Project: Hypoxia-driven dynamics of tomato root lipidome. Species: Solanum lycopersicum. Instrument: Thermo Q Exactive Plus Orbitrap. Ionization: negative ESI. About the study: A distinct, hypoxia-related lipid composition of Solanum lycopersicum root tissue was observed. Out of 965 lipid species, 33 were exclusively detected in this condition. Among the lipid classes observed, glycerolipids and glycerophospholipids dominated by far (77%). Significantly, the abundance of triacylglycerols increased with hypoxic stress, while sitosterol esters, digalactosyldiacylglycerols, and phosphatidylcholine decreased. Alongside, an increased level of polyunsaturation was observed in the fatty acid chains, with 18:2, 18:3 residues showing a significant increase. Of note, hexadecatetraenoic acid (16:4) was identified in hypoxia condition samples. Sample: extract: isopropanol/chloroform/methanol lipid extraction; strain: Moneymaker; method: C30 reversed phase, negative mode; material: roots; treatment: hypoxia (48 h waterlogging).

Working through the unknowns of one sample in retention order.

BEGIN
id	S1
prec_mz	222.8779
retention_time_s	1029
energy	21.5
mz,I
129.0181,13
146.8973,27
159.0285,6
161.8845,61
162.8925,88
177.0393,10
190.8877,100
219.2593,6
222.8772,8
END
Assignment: Reads as inorganic or metal-containing ion. (p = 0.80)

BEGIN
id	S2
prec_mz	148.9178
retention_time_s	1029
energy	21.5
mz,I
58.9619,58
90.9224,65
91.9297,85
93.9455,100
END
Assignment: Reads as inorganic or metal-containing ion. (p = 0.65)

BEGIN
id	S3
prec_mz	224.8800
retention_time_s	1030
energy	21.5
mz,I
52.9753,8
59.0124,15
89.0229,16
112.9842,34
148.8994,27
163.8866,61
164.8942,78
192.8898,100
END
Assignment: Reads as inorganic or metal-containing ion. (p = 0.80) The spectrum may be mixed.

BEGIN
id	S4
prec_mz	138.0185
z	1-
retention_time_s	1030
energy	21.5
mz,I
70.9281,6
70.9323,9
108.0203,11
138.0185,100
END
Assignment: Reads as inorganic or metal-containing ion. This scan alone may not settle the call. (p = 0.78)

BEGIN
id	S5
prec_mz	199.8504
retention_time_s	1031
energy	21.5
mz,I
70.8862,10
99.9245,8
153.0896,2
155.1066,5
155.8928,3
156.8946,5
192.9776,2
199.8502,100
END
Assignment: Reads as inorganic or metal-containing ion. This scan alone may not settle the call. (p = 0.78)

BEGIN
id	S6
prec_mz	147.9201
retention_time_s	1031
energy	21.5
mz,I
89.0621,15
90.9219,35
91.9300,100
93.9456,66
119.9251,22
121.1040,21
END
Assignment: Reads as inorganic or metal-containing ion. (p = 0.80)

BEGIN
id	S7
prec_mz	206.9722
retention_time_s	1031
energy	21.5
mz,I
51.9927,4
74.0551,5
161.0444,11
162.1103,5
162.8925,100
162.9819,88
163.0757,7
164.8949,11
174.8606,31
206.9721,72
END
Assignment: Reads as inorganic or metal-containing ion. (p = 0.80) The spectrum may be mixed.

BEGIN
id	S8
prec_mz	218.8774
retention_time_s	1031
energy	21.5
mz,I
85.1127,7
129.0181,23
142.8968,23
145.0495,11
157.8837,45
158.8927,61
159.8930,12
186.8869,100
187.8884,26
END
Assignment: Reads as inorganic or metal-containing ion. (p = 0.80)

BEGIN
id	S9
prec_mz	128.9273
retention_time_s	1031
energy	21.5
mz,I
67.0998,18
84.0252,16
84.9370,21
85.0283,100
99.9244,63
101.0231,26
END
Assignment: Reads as inorganic or metal-containing ion. This scan alone may not settle the call. (p = 0.78) The spectrum may be mixed.

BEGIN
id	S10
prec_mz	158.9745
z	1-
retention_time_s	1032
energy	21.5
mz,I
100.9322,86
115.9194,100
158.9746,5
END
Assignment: Reads as inorganic or metal-containing ion. (p = 0.80)

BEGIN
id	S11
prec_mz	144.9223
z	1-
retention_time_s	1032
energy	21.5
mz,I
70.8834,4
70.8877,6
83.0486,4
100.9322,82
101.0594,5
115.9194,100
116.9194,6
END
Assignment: Reads as inorganic or metal-containing ion. (p = 0.80)

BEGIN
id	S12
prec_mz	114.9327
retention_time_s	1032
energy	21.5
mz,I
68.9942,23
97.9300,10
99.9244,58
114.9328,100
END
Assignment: Reads as inorganic or metal-containing ion. This scan alone may not settle the call. (p = 0.78)

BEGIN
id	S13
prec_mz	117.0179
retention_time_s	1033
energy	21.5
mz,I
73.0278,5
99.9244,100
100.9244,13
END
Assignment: Reads as inorganic or metal-containing ion. (p = 0.80) The spectrum may be mixed.

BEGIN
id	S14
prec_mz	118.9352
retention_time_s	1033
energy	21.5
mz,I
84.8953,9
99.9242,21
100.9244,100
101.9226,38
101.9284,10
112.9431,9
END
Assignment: Reads as inorganic or metal-containing ion. This scan alone may not settle the call. (p = 0.78) The spectrum may be mixed.

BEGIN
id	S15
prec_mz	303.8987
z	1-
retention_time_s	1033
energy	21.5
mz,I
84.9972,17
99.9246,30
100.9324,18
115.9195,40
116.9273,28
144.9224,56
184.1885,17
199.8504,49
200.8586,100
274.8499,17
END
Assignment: Reads as inorganic or metal-containing ion. (p = 0.80)

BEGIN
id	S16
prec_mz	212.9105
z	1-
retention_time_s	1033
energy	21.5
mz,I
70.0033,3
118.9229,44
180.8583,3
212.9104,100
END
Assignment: Reads as inorganic or metal-containing ion. (p = 0.80)
